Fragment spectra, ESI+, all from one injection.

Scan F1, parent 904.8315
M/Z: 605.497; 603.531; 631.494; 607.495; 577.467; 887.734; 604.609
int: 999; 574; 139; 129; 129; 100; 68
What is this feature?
Ion formula probably C57H110NO6+. RT = 28.8 min

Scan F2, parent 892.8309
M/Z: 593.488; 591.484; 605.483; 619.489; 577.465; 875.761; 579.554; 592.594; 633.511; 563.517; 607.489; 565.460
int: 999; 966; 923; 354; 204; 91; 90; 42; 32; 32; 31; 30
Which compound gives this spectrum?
Ion formula probably C56H110NO6+. A better scan would help confirm this. Much of the strong signal is not assigned to this ion. RT = 28.9 min

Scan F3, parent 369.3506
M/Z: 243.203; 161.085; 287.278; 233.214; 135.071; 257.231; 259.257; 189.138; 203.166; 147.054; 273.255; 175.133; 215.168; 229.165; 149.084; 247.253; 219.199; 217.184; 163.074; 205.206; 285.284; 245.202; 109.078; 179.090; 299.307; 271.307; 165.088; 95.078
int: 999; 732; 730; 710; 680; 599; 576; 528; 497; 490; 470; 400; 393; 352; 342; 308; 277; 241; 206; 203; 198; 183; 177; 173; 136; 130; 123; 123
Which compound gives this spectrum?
The ion is C27H45+. A better scan would help confirm this. Much of the strong signal is not assigned to this ion. RT = 28.9 min

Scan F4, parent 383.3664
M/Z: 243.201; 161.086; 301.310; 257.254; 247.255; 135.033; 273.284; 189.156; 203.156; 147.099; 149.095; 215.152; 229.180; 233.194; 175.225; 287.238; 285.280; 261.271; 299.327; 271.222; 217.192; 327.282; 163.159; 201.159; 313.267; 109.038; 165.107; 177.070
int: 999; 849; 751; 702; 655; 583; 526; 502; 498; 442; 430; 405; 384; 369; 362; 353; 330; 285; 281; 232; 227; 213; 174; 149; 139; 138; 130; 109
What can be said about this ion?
The ion is C28H47+. A better scan would help confirm this. Much of the strong signal is not assigned to this ion. RT = 28.7 min

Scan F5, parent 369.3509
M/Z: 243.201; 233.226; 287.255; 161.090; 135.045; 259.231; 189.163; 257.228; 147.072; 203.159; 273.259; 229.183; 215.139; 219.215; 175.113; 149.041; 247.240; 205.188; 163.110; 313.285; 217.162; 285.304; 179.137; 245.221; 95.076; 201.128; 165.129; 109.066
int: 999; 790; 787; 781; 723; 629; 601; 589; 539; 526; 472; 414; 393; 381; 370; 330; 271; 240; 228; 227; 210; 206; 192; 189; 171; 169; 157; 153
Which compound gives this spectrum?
Ion formula probably C27H45+. Much of the strong signal is not assigned to this ion. RT = 28.7 min

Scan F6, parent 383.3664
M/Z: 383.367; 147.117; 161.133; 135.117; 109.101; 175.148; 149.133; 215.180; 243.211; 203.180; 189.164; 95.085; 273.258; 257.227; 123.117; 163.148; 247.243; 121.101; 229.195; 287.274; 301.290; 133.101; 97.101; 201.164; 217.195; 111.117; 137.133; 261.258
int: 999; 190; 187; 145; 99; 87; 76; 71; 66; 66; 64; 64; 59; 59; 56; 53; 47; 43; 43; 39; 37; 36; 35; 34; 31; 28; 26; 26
ann: C28H47+ (precursor); C11H15+; C12H17+; C10H15+; C8H13+; C13H19+; C11H17+; C16H23+; C18H27+; C15H23+; C14H21+; C7H11+; C20H33+; C19H29+; C9H15+; C12H19+; C18H31+; C9H13+; C17H25+; C21H35+; C22H37+; C10H13+; C7H13+; C15H21+; C16H25+; C8H15+; C10H17+; C19H33+
Annotation?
The ion is C28H47+. RT = 28.7 min.
Candidates, with the chance of each: Campesterol, CC(C)C(C)CCC(C)C1CCC2C3CC=C4CC(O)CCC4(C)C3CCC12C as [M+H-H2O]+: 0.30; 6alpha-hydroxycampestanol, CC(C)C(C)CCC(C)C1CCC2C3CC(O)C4CC(O)CCC4(C)C3CCC12C as [M+H-2H2O]+: 0.04; not listed: 0.66

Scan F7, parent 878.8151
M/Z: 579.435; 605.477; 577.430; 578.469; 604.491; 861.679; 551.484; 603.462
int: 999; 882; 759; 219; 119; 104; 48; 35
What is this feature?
Ion formula probably C55H108NO6+. A better scan would help confirm this. Much of the strong signal is not assigned to this ion. RT = 28.8 min

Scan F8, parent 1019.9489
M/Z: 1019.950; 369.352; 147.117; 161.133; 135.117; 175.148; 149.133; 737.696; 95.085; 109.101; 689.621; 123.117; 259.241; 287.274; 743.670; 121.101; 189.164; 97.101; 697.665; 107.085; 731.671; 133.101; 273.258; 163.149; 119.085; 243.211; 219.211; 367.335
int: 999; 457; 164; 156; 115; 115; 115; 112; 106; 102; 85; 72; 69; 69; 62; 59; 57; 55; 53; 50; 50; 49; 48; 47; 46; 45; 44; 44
ann: C72H123O2+ (precursor); C27H45+; C11H15+; C12H17+; C10H15+; C13H19+; C11H17+; C54H89+; C7H11+; C8H13+; -; C9H15+; -; C21H35+; C52H87O2+; C9H13+; C14H21+; C7H13+; C51H85+; C8H11+; C51H87O2+; C10H13+; C20H33+; C12H19+; C9H11+; C18H27+; C16H27+; -
Best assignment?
C72H123O2+; most likely C72H122O2 as [M+H]+. No structure assigned. A better scan would help confirm this. RT = 29.0 min.
Candidates for C72H122O2 [M+H]+, with the chance of each: CC(C)CCCC(C)C1CCC2C3CC=C4CC(CCCCCCCCC=CCCCCCCCC(=O)OC5CCC6(C)C(=CCC7C6CCC6(C)C(C(C)CCCC(C)C)CCC76)C5)CCC4(C)C3CCC12C: 0.25; not listed: 0.75

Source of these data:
Organism: Homo sapiens
Instrument: LTQ Velos ETD
Run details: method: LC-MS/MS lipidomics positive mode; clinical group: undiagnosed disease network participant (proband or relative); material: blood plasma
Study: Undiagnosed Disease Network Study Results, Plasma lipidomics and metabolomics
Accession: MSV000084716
